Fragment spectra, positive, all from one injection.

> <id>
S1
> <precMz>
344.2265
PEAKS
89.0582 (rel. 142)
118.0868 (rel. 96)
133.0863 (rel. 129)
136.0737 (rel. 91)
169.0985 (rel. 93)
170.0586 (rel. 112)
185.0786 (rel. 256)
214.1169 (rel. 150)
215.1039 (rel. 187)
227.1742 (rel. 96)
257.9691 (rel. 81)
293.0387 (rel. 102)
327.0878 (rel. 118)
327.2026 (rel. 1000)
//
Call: Tentatively heptaethylene glycol, OCCOCCOCCOCCOCCOCCOCCO (C14H30O8, [M+NH4]+). A better scan would help confirm this. (p = 0.57). Retention time: 2.2 min.
Annotated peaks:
- 327.2026: C14H31O8+
- 133.0863: C6H13O3+
- 89.0582: C4H9O2+
Possible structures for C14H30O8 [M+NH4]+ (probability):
- heptaethylene glycol, OCCOCCOCCOCCOCCOCCOCCO: 0.57
- none of these: 0.43

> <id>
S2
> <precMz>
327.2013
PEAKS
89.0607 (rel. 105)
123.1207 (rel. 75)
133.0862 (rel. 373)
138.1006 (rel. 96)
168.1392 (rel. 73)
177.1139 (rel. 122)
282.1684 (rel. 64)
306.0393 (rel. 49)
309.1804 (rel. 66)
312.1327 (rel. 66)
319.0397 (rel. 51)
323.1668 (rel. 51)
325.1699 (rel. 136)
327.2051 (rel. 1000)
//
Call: Small ions: 168.1392 C10H18NO+, 89.0607 C4H9O2+. Possible markers: 89.0607 (polyethylene glycol unit). No confident formula. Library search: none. Retention time: 2.3 min.

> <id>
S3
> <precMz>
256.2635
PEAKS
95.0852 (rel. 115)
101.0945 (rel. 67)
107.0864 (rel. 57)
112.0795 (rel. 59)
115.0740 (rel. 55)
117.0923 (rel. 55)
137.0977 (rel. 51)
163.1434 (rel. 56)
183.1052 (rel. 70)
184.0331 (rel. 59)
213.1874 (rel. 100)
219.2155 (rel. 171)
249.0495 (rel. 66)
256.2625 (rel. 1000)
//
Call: Ion formula probably C16H34NO+. Another ion of the same compound would help confirm this. Retention time: 2.2 min.

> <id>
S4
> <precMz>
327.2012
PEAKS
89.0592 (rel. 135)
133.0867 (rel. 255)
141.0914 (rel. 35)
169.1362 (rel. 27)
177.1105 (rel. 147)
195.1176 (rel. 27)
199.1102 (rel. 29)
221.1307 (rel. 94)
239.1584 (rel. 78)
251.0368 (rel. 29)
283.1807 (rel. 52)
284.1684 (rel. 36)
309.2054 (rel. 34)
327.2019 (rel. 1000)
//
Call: Likely heptaethylene glycol, OCCOCCOCCOCCOCCOCCOCCO (C14H30O8, [M+H]+). Class: Organooxygen compounds. (p = 0.84). Retention time: 2.3 min.
Annotated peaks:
- 327.2019: precursor
- 177.1105: C8H17O4+ (piece *CCOCCOCCOCCO)
- 141.0914: C8H13O2+
- 133.0867: C6H13O3+ (piece *CCOCCOCCO)
- 89.0592: C4H9O2+ (piece *CCOCCO)
Possible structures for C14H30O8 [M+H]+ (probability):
- heptaethylene glycol, OCCOCCOCCOCCOCCOCCOCCO: 0.84
- none of these: 0.16

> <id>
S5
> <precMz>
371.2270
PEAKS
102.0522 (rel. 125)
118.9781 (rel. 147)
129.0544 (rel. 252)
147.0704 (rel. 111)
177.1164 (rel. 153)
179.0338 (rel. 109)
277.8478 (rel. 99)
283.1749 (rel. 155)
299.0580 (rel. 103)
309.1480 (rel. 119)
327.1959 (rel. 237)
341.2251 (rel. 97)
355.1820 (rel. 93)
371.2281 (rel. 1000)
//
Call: Ion formula probably C16H35O9+. Retention time: 2.3 min.

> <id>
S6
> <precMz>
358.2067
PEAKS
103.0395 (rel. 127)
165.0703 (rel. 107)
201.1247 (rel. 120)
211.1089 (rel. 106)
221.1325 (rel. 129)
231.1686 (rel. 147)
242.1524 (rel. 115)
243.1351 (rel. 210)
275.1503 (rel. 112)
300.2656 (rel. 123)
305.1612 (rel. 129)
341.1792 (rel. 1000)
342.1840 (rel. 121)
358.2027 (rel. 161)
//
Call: Composition C15H28N5O5+; not identified further. A better scan would help confirm this. (p = 0.93). Retention time: 2.3 min.
Annotated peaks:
- 341.1792: C15H25N4O5+
- 305.1612: C15H21N4O3+
- 275.1503: C14H19N4O2+
- 243.1351: C11H19N2O4+
- 231.1686: C11H23N2O3+
- 211.1089: C10H15N2O3+
- 103.0395: C4H7O3+

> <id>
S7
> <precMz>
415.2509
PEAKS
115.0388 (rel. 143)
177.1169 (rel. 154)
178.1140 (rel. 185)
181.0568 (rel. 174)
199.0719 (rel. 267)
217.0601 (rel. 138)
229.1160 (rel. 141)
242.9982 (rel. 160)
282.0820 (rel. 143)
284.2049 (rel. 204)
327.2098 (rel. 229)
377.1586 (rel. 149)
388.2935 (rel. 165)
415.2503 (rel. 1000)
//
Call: Composition C18H39O10+; not identified further. A better scan would help confirm this. Much of the strong signal is not assigned to this ion. Retention time: 2.3 min.

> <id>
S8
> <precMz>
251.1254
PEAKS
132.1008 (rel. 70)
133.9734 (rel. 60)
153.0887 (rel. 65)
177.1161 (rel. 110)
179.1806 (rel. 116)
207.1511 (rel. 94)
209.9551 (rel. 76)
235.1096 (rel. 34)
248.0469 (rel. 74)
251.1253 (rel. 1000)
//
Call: Ion formula probably C12H20NaO4+. A better scan would help confirm this. Retention time: 2.3 min.

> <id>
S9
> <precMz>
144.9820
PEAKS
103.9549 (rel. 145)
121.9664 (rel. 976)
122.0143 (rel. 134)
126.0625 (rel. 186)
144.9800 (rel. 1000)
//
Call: Reads as inorganic or metal-containing ion. (p = 0.80). Retention time: 2.2 min.

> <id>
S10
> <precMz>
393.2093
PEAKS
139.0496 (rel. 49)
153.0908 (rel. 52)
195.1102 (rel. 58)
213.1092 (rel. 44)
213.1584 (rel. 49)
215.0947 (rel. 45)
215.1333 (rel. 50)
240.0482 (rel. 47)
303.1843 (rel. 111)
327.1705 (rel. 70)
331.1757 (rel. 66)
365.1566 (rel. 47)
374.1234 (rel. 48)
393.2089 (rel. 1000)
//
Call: Composition C16H34NaO9+; not identified further. Another ion of the same compound would help confirm this. Retention time: 2.2 min.

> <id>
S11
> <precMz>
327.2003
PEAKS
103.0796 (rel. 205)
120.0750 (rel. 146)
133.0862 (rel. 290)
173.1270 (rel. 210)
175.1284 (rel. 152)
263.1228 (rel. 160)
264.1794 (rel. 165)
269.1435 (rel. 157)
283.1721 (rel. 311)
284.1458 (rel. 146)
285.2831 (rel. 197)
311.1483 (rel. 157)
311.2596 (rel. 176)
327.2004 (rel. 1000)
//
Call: Tentatively heptaethylene glycol, OCCOCCOCCOCCOCCOCCOCCO (C14H30O8, [M+H]+). Much of the strong signal is not assigned to this ion. Retention time: 2.2 min.

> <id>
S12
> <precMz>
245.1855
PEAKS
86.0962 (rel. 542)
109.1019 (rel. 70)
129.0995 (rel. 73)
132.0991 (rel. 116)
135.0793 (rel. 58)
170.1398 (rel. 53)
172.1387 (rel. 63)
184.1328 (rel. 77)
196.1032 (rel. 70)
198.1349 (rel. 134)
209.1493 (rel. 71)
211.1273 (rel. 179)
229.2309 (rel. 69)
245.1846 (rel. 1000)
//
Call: C12H25N2O3+; most likely C12H24N2O3 as [M+H]+. No structure assigned. Class: Carboxylic acids and derivatives. (p = 0.90). Retention time: 2.3 min.
Annotated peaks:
- 245.1846: precursor
- 184.1328: C10H18NO2+
- 135.0793: C9H11O+
- 109.1019: C8H13+
- 86.0962: C5H12N+
Possible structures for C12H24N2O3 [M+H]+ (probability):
- Leucylleucine, CC(C)CC(N)C(=O)NC(CC(C)C)C(=O)O: 0.15
- H-Leu-Ile-OH, CCC(C)C(NC(=O)C(N)CC(C)C)C(=O)O: 0.05
- none of these: 0.80

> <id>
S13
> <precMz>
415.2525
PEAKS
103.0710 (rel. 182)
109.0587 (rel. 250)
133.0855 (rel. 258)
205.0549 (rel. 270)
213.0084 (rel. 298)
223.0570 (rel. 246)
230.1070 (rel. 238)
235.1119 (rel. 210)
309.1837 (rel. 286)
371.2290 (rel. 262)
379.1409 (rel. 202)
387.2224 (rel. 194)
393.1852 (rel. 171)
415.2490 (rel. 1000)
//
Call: Composition C18H39O10+; not identified further. A better scan would help confirm this. Much of the strong signal is not assigned to this ion. Retention time: 2.3 min.

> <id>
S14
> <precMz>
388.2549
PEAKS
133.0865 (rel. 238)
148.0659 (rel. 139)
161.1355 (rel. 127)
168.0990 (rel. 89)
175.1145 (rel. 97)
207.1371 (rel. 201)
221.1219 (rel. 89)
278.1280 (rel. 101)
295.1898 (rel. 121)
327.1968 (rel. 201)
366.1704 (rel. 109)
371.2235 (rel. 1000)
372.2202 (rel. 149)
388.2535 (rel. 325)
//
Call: Likely Octaethylene glycol, OCCOCCOCCOCCOCCOCCOCCOCCO (C16H34O9, [M+NH4]+). Class: Organooxygen compounds. A better scan would help confirm this. (p = 0.83). Retention time: 2.3 min.
Annotated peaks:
- 388.2535: precursor
- 372.2202: C15H34NO9+
- 371.2235: C16H35O9+
- 207.1371: C13H19O2+
- 133.0865: C6H13O3+ (piece *CCOCCOCCO)
Possible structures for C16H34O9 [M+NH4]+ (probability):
- Octaethylene glycol, OCCOCCOCCOCCOCCOCCOCCOCCO: 0.83
- none of these: 0.17

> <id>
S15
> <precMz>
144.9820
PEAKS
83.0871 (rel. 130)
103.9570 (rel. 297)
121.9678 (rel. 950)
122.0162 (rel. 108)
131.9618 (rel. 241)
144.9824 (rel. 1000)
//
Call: Likely iron adduct ion: FeC3H7NO2+. (p = 0.95). Retention time: 2.3 min.

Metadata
Source: Homo sapiens
Acquired on: maXis
Preparation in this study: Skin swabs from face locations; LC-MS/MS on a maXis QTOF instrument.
Run details: time: day 14, 84 hours after use; material: facial skin swab; treatment: Colgate facial cleanser
Data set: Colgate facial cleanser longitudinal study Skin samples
Tags: Facial cleanser, skin, temporal
Repository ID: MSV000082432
